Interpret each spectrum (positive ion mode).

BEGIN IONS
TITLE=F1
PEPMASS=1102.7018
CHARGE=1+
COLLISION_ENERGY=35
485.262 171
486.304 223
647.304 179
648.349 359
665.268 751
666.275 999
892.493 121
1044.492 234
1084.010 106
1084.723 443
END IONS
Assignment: [M+H]+ of C60H92N8O11; a weak lead is Aureobasidin A, CCC(C)C1NC(=O)C2CCCN2C(=O)C(Cc2ccccc2)N(C)C(=O)C(Cc2ccccc2)NC(=O)C(C(C)C)N(C)C(=O)C(C(C)CC)OC(=O)C(C(C)(C)O)N(C)C(=O)C(CC(C)C)NC(=O)C(C(C)C)N(C)C1=O or something close to it. What was isolated is the M+1 isotope of that ion. Observed at 5.0 min.

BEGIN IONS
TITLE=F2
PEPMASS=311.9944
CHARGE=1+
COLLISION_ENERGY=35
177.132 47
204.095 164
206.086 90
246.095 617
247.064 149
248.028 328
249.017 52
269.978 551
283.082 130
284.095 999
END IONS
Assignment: Reads as inorganic or metal-containing ion. This scan alone may not settle the call. Observed at 5.0 min.

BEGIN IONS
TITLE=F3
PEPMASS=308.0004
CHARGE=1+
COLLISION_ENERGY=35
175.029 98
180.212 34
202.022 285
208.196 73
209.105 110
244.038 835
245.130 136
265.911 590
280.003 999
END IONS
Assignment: Reads as inorganic or metal-containing ion. This scan alone may not settle the call. Observed at 5.0 min.

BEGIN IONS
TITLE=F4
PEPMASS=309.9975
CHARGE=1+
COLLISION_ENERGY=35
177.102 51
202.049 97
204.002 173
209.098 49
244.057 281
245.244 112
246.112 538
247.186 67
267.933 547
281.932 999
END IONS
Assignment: Reads as inorganic or metal-containing ion. This scan alone may not settle the call. Observed at 5.0 min.

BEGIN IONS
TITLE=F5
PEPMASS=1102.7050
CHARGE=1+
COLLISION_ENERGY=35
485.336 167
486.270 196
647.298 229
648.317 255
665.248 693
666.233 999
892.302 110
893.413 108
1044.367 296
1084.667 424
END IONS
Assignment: [M+H]+ of C60H92N8O11; a weak lead is Aureobasidin A, CCC(C)C1NC(=O)C2CCCN2C(=O)C(Cc2ccccc2)N(C)C(=O)C(Cc2ccccc2)NC(=O)C(C(C)C)N(C)C(=O)C(C(C)CC)OC(=O)C(C(C)(C)O)N(C)C(=O)C(CC(C)C)NC(=O)C(C(C)C)N(C)C1=O or something close to it. What was isolated is the M+1 isotope of that ion. Observed at 5.0 min.

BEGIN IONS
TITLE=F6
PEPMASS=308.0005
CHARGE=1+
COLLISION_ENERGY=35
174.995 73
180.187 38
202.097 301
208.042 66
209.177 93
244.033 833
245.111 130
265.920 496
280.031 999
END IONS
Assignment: Reads as inorganic or metal-containing ion. This scan alone may not settle the call. Observed at 5.1 min.

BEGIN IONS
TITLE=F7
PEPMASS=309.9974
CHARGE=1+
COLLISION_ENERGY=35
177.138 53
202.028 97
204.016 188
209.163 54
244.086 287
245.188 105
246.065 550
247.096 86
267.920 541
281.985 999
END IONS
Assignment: Reads as inorganic or metal-containing ion. This scan alone may not settle the call. Observed at 5.1 min.

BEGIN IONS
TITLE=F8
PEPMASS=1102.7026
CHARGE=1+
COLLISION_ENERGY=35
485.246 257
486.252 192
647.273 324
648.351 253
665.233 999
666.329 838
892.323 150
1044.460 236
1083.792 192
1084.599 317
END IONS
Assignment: [M+H]+ of C60H92N8O11; a weak lead is Aureobasidin A, CCC(C)C1NC(=O)C2CCCN2C(=O)C(Cc2ccccc2)N(C)C(=O)C(Cc2ccccc2)NC(=O)C(C(C)C)N(C)C(=O)C(C(C)CC)OC(=O)C(C(C)(C)O)N(C)C(=O)C(CC(C)C)NC(=O)C(C(C)C)N(C)C1=O or something close to it. What was isolated is the M+1 isotope of that ion. Observed at 5.1 min.

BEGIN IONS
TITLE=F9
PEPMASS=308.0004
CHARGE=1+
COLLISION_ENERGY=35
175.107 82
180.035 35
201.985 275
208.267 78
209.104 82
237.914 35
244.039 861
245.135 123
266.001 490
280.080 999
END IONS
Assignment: Reads as inorganic or metal-containing ion. This scan alone may not settle the call. Observed at 5.1 min.

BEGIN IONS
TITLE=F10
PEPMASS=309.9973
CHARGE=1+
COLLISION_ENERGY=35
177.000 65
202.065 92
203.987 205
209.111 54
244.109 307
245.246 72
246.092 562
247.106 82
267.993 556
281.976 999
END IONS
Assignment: Reads as inorganic or metal-containing ion. This scan alone may not settle the call. Observed at 5.1 min.

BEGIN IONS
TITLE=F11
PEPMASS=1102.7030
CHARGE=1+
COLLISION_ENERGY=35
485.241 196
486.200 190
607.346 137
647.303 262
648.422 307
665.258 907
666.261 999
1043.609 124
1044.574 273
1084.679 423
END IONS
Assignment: [M+H]+ of C60H92N8O11; a weak lead is Aureobasidin A, CCC(C)C1NC(=O)C2CCCN2C(=O)C(Cc2ccccc2)N(C)C(=O)C(Cc2ccccc2)NC(=O)C(C(C)C)N(C)C(=O)C(C(C)CC)OC(=O)C(C(C)(C)O)N(C)C(=O)C(CC(C)C)NC(=O)C(C(C)C)N(C)C1=O or something close to it. What was isolated is the M+1 isotope of that ion. Observed at 5.1 min.

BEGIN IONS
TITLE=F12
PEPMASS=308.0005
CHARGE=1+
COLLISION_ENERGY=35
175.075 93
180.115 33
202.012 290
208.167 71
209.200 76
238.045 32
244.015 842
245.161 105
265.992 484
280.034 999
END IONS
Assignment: Reads as inorganic or metal-containing ion. This scan alone may not settle the call. Observed at 5.1 min.

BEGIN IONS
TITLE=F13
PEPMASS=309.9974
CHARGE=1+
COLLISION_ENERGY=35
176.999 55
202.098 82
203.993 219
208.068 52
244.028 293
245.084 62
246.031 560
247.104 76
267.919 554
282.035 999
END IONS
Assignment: Reads as inorganic or metal-containing ion. This scan alone may not settle the call. Observed at 5.1 min.

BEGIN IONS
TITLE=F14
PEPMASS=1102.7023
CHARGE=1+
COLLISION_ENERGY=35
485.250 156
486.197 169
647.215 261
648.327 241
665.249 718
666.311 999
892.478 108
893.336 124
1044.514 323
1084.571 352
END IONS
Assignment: [M+H]+ of C60H92N8O11; a weak lead is Aureobasidin A, CCC(C)C1NC(=O)C2CCCN2C(=O)C(Cc2ccccc2)N(C)C(=O)C(Cc2ccccc2)NC(=O)C(C(C)C)N(C)C(=O)C(C(C)CC)OC(=O)C(C(C)(C)O)N(C)C(=O)C(CC(C)C)NC(=O)C(C(C)C)N(C)C1=O or something close to it. What was isolated is the M+1 isotope of that ion. Observed at 5.2 min.

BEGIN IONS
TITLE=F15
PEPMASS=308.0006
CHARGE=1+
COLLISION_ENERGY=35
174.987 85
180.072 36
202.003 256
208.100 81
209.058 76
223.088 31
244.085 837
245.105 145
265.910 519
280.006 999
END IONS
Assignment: Reads as inorganic or metal-containing ion. This scan alone may not settle the call. Observed at 5.2 min.

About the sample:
Organism listed for the study: Brassica oleracea var. capitata
Mass spectrometer: LTQ-FT (Thermo Fisher Scientific)
Sample metadata: organism: Brassica oleracea var. capitata; cultivar: K7-705; tissue: leaf
Project: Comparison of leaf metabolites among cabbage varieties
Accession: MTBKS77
